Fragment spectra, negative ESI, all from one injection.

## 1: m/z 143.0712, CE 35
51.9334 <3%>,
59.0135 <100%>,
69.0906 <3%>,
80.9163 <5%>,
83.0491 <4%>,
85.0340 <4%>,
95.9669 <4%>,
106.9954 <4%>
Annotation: Likely formula C7H12O3 ([M-H]-, ion C7H11O3-). A better scan would help confirm this. Estimated probability 0.76. The spectrum may be mixed. Retention 1086 s.

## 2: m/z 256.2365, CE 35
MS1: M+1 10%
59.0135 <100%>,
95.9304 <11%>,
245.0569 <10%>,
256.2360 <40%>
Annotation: Composition C16H31O2-; not identified further. The selected precursor is its M+1 isotope peak. Estimated probability 0.98. Retention 1081 s.

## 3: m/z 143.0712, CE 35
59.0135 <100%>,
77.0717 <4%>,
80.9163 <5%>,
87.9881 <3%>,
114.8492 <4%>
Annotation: Likely formula C7H12O3 ([M-H]-, ion C7H11O3-). Estimated probability 0.77. The spectrum may be mixed. Retention 1080 s.

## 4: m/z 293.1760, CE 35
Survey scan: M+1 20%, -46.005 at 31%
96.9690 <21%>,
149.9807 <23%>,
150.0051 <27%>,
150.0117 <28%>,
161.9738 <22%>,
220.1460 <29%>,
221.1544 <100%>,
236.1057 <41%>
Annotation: Composition C17H25O4-; not identified further. A better scan would help confirm this. Retention 1083 s.

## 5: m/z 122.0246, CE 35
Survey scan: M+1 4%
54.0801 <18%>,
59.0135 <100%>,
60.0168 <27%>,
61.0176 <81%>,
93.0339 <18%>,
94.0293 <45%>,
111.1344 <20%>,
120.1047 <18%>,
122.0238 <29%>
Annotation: Likely formula C6H5NO2 ([M-H]-, ion C6H4NO2-). Retention 1088 s.

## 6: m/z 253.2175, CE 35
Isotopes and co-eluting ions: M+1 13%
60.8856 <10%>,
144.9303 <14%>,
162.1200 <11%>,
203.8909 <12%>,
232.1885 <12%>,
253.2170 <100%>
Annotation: Ion formula probably C16H29O2-. Retention 1080 s.

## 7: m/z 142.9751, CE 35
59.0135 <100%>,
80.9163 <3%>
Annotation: Ion formula probably C2H4ClO5-. This ion alone may not settle the call. Estimated probability 0.82. The spectrum may be mixed. Retention 1082 s.

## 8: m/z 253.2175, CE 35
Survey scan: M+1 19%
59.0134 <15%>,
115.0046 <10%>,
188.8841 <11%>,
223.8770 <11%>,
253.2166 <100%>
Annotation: Ion formula probably C16H29O2-. A better scan would help confirm this. Retention 1085 s.

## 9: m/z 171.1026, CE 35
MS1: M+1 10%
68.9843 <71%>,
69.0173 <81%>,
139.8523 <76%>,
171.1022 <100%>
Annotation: Ion formula probably C9H15O3-. Some main peaks are unassigned, so the spectrum may be mixed. Retention 1090 s.

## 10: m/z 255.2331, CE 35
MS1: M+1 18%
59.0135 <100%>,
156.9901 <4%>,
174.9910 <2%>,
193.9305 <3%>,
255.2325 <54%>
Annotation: Likely formula C16H32O2 ([M-H]-, ion C16H31O2-). Estimated probability 0.76. Retention 1089 s.
Possible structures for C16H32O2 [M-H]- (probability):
- Tetradecyl acetate, CCCCCCCCCCCCCCOC(C)=O, p=0.25
- tetradecan-2-yl acetate, CCCCCCCCCCCCC(C)OC(C)=O, p=0.04
- other, p=0.71

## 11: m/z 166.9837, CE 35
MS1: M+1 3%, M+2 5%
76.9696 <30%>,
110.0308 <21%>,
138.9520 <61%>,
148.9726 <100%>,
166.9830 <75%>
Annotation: Reads as inorganic or metal-containing ion. Estimated probability 0.65. Retention 1087 s.

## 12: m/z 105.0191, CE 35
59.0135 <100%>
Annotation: Ion formula probably C3H5O4-. Estimated probability 0.89. Retention 1088 s.

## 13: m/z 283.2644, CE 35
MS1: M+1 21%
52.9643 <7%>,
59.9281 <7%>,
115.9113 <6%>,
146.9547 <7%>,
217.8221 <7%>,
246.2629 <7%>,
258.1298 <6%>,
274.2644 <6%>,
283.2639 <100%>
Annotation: Ion formula probably C18H35O2-. Retention 1085 s.

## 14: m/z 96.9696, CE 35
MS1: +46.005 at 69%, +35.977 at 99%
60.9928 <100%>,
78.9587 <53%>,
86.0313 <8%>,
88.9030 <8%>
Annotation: Likely formula CH3ClO3 ([M-H]-, ion CH2ClO3-). A better scan would help confirm this. Estimated probability 0.79. Retention 1087 s.
Possible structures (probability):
- chloromethanetriol, OC(O)(O)Cl as [M-H]-, p=0.23
- Carbonic acid, O=C(O)O as [M+Cl]-, p=0.09
- other, p=0.68

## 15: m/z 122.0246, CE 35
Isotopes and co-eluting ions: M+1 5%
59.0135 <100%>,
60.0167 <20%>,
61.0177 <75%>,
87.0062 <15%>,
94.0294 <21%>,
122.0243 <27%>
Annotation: Likely formula C6H5NO2 ([M-H]-, ion C6H4NO2-). Retention 1082 s.

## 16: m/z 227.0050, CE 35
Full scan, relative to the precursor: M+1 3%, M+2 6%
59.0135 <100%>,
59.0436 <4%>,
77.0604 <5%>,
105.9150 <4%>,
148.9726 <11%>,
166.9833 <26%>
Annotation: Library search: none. Ranked ion formulas (unconfirmed): C6H11O5S2-, score 0.11. Losses from the precursor: C2H4O2 to 166.9833. Retention 1082 s.

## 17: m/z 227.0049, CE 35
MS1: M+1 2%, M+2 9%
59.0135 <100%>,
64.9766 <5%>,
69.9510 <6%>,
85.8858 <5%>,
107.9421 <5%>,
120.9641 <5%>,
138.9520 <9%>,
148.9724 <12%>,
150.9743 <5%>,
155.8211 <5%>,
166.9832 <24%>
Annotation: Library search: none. Ranked ion formulas (unconfirmed): C6H11O5S2-, score 0.15. Losses from the precursor: C2H4O2 to 166.9832. Retention 1088 s.

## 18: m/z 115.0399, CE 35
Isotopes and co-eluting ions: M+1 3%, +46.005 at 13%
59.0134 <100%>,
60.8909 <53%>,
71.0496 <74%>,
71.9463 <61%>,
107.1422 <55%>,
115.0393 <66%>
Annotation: Likely formula C5H8O3 ([M-H]-, ion C5H7O3-). A better scan would help confirm this. Estimated probability 0.87. Retention 1084 s.
Possible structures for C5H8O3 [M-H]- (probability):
- 3-hydroxypent-2-enoic acid, CCC(O)=CC(=O)O, p=0.13
- 5-oxopentanoate, O=CCCCC(=O)O, p=0.07
- other, p=0.80

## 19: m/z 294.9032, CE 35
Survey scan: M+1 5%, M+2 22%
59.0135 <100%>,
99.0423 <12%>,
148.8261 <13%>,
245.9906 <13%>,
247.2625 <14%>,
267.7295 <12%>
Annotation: Probably not a sample metabolite as such: salt cluster ion, C4H6O8ClK2-. A better scan would help confirm this. Estimated probability 0.95. Retention 1084 s.

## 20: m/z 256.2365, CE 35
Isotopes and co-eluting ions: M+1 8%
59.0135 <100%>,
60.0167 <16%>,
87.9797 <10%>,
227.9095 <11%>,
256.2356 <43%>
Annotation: Composition C16H31O2-; not identified further. The selected precursor is its M+1 isotope peak. Estimated probability 0.98. Retention 1086 s.

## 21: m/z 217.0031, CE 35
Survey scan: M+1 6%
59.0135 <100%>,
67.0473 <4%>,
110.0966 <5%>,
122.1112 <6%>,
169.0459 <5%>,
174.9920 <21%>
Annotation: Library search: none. Ranked ion formulas (unconfirmed): C4H11O6P2-, score 0.14. Losses from the precursor: C2H2O to 174.9920. Retention 1082 s.

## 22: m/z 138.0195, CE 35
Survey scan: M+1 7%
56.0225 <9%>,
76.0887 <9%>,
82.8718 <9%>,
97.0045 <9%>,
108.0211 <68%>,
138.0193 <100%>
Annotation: Likely formula C6H5NO3 ([M-H]-, ion C6H4NO3-). Retention 1087 s.

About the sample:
Organism: Vibrio cholerae
MS platform: Thermo Fusion Orbitrap
Study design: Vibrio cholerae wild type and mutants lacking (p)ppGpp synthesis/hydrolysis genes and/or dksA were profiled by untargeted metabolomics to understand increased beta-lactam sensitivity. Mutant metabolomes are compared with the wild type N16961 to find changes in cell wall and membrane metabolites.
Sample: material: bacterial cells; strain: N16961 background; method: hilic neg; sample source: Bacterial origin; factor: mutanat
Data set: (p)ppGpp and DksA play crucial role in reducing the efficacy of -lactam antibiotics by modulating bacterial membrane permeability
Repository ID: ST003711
